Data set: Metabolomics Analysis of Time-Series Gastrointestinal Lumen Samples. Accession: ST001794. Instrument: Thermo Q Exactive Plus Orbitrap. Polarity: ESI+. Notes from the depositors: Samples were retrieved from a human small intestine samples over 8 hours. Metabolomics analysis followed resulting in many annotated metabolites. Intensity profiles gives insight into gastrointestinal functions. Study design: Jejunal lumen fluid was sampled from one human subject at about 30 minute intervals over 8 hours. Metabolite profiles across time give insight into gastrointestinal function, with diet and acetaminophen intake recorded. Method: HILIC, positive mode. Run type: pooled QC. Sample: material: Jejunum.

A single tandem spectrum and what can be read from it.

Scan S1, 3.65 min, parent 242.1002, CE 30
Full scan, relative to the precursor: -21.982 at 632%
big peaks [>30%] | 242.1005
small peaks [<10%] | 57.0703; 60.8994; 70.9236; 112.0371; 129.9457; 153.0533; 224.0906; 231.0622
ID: [M+Na]+ of C9H17NO5; best candidate, uncertain: pantothenic acid, CC(C)(CO)C(O)C(=O)NCCC(=O)O. (p = 0.62).
Ranked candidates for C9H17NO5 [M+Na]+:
  pantothenic acid, CC(C)(CO)C(O)C(=O)NCCC(=O)O 0.62
  none of these 0.38
Assigned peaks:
  57.0703 C4H9+
  112.0371 C3H7NNaO2+
  153.0533 C6H10NaO3+
  224.0906 C9H15NNaO4+
  242.1005 C9H17NNaO5+ precursor
